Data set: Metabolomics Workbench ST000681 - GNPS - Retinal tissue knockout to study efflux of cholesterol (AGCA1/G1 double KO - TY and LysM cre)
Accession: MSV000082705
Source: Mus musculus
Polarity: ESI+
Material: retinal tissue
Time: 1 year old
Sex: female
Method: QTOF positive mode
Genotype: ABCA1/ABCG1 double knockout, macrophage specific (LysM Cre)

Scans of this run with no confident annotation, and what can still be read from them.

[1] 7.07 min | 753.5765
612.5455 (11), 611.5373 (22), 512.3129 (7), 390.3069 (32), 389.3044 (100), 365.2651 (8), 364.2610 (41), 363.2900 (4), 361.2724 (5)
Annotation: Tentative composition C44H82O7P+. Another ion of the same compound would help confirm this. (p = 0.61).
Peaks:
  m/z 361.2724 C23H37O3+
  m/z 363.2900 C23H39O3+
  m/z 364.2610 C22H36O4+•
  m/z 389.3044 C25H41O3+
  m/z 611.5373 C41H71O3+
  m/z 612.5455 C41H72O3+•

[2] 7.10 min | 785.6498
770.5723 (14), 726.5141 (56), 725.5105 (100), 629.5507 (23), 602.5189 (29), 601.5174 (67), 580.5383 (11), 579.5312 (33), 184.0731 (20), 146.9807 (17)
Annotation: Tentative composition C45H90N2O6P+. A better scan would help confirm this.

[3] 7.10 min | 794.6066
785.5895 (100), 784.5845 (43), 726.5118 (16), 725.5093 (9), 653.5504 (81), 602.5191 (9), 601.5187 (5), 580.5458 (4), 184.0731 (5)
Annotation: Tentative composition C46H85NO7P+.

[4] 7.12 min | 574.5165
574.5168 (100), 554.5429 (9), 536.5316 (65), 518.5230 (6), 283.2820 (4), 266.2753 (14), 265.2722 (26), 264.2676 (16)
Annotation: Ion formula C35H69NNaO3+; adduct and structure open. A better scan would help confirm this.

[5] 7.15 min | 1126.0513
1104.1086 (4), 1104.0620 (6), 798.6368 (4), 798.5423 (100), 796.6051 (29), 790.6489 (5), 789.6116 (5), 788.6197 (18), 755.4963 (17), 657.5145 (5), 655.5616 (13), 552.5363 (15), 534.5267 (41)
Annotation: Tentative composition C70H138N2NaO6+. Another ion of the same compound would help confirm this. Some main peaks are unassigned, so the spectrum may be mixed.

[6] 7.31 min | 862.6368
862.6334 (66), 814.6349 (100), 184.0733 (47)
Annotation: Tentative composition C50H89NO8P+.

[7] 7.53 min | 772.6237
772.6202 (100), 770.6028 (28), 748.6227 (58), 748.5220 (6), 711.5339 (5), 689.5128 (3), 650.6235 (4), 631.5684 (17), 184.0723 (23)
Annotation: Tentative composition C44H87NO7P+.

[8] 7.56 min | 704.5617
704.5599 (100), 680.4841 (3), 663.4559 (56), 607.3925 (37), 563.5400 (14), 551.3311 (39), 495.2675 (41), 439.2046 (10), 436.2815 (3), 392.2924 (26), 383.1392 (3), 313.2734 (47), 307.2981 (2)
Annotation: Ion formula C39H79NO7P+; adduct and structure open.

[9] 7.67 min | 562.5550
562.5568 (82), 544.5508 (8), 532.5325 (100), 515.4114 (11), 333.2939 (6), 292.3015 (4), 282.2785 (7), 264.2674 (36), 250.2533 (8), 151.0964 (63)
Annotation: Tentative composition C37H72NO2+. A better scan would help confirm this. Some main peaks are unassigned, so the spectrum may be mixed.

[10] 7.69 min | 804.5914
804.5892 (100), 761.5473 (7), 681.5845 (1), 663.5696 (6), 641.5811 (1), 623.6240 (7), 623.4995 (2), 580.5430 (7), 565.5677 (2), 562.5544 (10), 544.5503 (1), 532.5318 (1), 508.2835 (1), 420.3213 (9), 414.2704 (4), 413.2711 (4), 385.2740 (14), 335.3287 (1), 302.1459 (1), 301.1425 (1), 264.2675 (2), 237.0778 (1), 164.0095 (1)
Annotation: Probably PE O-42:7, C47H82NO7P, as [M+H]+. (p = 0.77).
Peaks:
  m/z 264.2675 C18H34N+
  m/z 301.1425 C18H21O4+
  m/z 385.2740 C25H37O3+
  m/z 413.2711 C29H35NO+•
  m/z 420.3213 C22H47NO4P+
  m/z 508.2835 C27H43NO6P+
  m/z 562.5544 C37H72NO2+
  m/z 565.5677 C41H73+
  m/z 580.5430 C40H70NO+
  m/z 623.4995 C34H72O7P+
  m/z 663.5696 C45H75O3+
  m/z 761.5473 C45H78O7P+ (C2H5N lost)
  m/z 804.5892 C47H83NO7P+ precursor

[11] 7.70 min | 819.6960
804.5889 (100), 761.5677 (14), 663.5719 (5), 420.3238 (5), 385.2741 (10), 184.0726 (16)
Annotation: Tentative composition C46H96N2O7P+.

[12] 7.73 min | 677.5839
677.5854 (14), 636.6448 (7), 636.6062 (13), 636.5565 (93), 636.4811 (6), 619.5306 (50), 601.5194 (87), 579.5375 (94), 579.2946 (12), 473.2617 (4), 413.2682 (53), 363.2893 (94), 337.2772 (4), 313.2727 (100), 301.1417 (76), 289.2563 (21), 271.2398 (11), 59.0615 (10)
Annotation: Candidate ion formulas, none certain: C41H77N2O5+ (score 0.35, explains 65%). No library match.

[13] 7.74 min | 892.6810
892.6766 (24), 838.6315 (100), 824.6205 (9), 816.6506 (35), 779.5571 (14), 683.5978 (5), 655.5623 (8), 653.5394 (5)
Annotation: Tentatively the lipid PC 44:5 (C52H94NO8P, [M+H]+). A better scan would help confirm this. (p = 0.67).
Peaks:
  m/z 655.5623 C43H75O4+
  m/z 683.5978 C45H79O4+
  m/z 779.5571 C45H80O8P+
  m/z 816.6506 C46H91NO8P+ (C6H4 lost)
  m/z 838.6315 C48H89NO8P+ (C4H6 lost)
  m/z 892.6766 C52H95NO8P+ precursor

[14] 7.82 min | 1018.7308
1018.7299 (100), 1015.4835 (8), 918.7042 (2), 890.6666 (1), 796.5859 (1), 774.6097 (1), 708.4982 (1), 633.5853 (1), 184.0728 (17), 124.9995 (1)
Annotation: Probably PC 54:12, C62H100NO8P, as [M+H]+. (p = 0.90).
Peaks:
  m/z 124.9995 C2H6O4P+
  m/z 184.0728 C5H15NO4P+
  m/z 1018.7299 C62H101NO8P+ precursor

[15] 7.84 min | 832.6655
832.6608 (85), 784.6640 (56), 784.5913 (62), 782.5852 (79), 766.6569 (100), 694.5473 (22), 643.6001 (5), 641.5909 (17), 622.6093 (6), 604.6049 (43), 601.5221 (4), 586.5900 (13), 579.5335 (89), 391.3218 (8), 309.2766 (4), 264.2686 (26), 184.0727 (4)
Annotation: Likely formula C48H91NO8 ([M+Na]+, ion C48H91NNaO8+). A better scan would help confirm this. (p = 0.83).
Peaks:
  m/z 264.2686 C18H34N+
  m/z 309.2766 C18H38NaO2+
  m/z 391.3218 C25H43O3+
  m/z 604.6049 C40H78NO2+
  m/z 766.6569 C46H88NO7+ (C2H3NaO lost)
  m/z 832.6608 C48H91NNaO8+ precursor

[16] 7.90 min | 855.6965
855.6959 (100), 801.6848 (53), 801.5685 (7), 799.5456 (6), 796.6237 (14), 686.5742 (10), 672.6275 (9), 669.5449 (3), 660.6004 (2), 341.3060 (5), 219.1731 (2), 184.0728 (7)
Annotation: Tentative composition C47H97N2NaO7P+. Another ion of the same compound would help confirm this. (p = 0.63).
Peaks:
  m/z 219.1731 C15H23O+
  m/z 855.6959 C47H97N2NaO7P+ precursor
